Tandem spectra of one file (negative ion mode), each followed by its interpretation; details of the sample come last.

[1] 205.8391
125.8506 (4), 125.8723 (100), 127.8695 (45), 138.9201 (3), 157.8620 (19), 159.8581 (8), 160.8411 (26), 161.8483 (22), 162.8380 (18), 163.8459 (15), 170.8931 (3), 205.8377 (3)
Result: Likely inorganic or metal-containing ion. Estimated probability 0.80. RT = 1.9 min Energy setting: 40.

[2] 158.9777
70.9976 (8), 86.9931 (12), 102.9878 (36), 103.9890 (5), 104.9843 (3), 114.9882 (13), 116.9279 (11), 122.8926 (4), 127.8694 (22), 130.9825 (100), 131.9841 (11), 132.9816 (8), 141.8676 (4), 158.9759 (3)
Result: Neutral losses: CO to 130.9825, CO2 to 114.9882. No confident formula. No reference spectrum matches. RT = 1.9 min Energy setting: 40.

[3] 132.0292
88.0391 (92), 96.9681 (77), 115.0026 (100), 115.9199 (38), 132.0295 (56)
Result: [M-H]- of C4H7NO4; a weak lead is Aspartic acid, NC(CC(=O)O)C(=O)O or something close to it. Estimated probability 0.50. RT = 1.9 min Energy setting: 40.
Fragment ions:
- 132.0295 precursor
- 115.0026 C4H3O4-
- 88.0391 C3H6NO2-
Possible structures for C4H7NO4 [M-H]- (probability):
- Aspartic acid, NC(CC(=O)O)C(=O)O 25%
- none of these 75%

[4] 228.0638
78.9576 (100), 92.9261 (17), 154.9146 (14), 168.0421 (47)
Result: Tentative composition C6H15NO6P-. A better scan would help confirm this. Estimated probability 0.88. RT = 1.9 min Energy setting: 40.
Fragment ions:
- 168.0421 C4H11NO4P-
- 78.9576 O3P-

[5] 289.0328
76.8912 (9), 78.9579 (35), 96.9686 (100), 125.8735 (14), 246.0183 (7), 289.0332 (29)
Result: C7H14O10P-; most likely C7H15O10P as [M-H]-. No structure assigned. Estimated probability 0.85. RT = 1.9 min Energy setting: 40.
Fragment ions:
- 289.0332 precursor
- 96.9686 H2O4P-
- 78.9579 O3P-
Possible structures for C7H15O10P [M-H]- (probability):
- COC(C(O)C(=O)OP(=O)(O)O)C(O)C(O)CO 7%
- glycero-manno-heptose 7-phosphate, O=P(O)(O)OCC(O)C1OC(O)C(O)C(O)C1O 4%
- none of these 89%

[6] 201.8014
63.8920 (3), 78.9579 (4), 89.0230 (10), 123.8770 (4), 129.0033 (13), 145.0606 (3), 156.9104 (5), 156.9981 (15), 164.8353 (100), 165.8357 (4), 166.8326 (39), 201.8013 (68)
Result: Likely inorganic or metal-containing ion. A better scan would help confirm this. Estimated probability 0.78. RT = 1.9 min Energy setting: 40.

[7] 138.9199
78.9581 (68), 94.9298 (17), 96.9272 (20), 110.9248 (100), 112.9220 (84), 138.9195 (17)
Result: Likely inorganic or metal-containing ion. Estimated probability 0.80. RT = 1.9 min Energy setting: 40.

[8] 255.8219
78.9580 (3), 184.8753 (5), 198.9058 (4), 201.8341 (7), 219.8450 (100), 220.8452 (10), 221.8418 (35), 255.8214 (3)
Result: Likely inorganic or metal-containing ion. Estimated probability 0.80. RT = 1.9 min Energy setting: 40.

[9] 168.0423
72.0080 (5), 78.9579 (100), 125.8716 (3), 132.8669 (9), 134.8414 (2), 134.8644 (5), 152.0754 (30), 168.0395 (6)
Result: Tentative composition C4H11NO4P-. Estimated probability 0.76. RT = 1.9 min Energy setting: 40.
Fragment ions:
- 78.9579 O3P-
Possible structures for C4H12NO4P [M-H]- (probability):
- Demanyl phosphate, CN(C)CCOP(=O)(O)O 41%
- none of these 59%

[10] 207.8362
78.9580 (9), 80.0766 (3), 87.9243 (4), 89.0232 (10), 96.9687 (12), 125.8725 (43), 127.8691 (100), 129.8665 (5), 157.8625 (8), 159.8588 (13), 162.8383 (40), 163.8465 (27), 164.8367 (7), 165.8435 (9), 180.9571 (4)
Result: Likely inorganic or metal-containing ion. Estimated probability 0.80. RT = 1.9 min Energy setting: 40.

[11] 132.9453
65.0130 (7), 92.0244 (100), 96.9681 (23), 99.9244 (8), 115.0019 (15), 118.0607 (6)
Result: Neutral losses: HCl to 96.9681. No confident formula. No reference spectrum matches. RT = 1.9 min Energy setting: 40.

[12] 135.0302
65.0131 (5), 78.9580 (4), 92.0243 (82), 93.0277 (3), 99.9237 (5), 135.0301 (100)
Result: Neutral losses: HNCO to 92.0243. No confident formula. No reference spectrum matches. RT = 1.9 min Energy setting: 40.

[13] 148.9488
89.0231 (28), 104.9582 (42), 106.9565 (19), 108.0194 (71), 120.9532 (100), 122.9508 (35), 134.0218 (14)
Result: Likely inorganic or metal-containing ion. Estimated probability 0.80. RT = 1.9 min Energy setting: 40.

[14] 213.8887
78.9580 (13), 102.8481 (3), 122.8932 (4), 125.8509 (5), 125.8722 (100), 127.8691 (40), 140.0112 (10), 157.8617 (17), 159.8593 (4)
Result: Likely inorganic or metal-containing ion. Estimated probability 0.80. RT = 1.9 min Energy setting: 40.

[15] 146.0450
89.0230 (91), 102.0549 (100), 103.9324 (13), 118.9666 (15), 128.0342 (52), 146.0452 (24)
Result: C5H8NO4-; most likely C5H9NO4 as [M-H]-. No structure assigned. Estimated probability 0.90. RT = 1.9 min Energy setting: 40.
Fragment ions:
- 146.0452 precursor
- 128.0342 C5H6NO3-
- 102.0549 C4H8NO2-
- 89.0230 C3H5O3-
Possible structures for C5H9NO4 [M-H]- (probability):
- glutamic acid, NC(CCC(=O)O)C(=O)O 18%
- threo-beta-Methylaspartic acid, CC(C(=O)O)C(N)C(=O)O 7%
- 3-Aminopentanedioic acid, NC(CC(=O)O)CC(=O)O 4%
- none of these 71%

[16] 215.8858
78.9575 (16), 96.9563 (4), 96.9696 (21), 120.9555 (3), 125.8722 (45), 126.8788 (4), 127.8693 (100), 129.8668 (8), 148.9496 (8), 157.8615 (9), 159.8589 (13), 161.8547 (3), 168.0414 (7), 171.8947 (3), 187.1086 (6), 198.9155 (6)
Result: Likely inorganic or metal-containing ion. Estimated probability 0.80. RT = 1.9 min Energy setting: 40.

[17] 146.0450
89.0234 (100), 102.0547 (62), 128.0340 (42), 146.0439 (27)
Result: C5H8NO4-; most likely C5H9NO4 as [M-H]-. No structure assigned. Estimated probability 0.90. RT = 1.9 min Energy setting: 40.
Fragment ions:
- 146.0439 precursor
- 128.0340 C5H6NO3-
- 102.0547 C4H8NO2-
- 89.0234 C3H5O3-
Possible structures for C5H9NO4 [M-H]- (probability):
- glutamic acid, NC(CCC(=O)O)C(=O)O 39%
- none of these 61%

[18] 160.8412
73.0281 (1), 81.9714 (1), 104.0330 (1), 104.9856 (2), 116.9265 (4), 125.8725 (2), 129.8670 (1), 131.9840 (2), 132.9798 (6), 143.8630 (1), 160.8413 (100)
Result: Likely inorganic or metal-containing ion. Estimated probability 0.80. RT = 1.9 min Energy setting: 40.

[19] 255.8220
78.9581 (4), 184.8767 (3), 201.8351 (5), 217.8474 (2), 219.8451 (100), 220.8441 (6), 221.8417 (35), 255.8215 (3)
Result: Likely inorganic or metal-containing ion. Estimated probability 0.80. RT = 1.9 min Energy setting: 40.

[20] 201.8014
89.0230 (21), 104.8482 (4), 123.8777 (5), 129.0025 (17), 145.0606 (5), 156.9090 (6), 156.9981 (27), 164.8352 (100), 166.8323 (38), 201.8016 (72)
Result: Likely inorganic or metal-containing ion. A better scan would help confirm this. Estimated probability 0.78. RT = 1.9 min Energy setting: 40.

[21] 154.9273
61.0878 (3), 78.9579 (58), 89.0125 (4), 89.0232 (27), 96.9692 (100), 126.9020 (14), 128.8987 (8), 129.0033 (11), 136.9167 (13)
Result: Likely inorganic or metal-containing ion. Estimated probability 0.80. RT = 1.9 min Energy setting: 40.

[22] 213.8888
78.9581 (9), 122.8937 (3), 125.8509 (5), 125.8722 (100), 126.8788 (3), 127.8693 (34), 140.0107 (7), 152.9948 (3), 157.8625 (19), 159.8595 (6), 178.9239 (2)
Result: Likely inorganic or metal-containing ion. Estimated probability 0.80. RT = 1.9 min Energy setting: 40.

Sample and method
Species: Homo sapiens
Acquired on: Thermo Q Exactive HF-X Orbitrap
Material: gastric cancer cells
Method: negative ion mode
Genotype: ESRP1 knockdown (shRNA)
Strain: SNU-668 Erastin-resistant
This injection: treatment: Knockout; sample source: siESRP1_1
Dataset: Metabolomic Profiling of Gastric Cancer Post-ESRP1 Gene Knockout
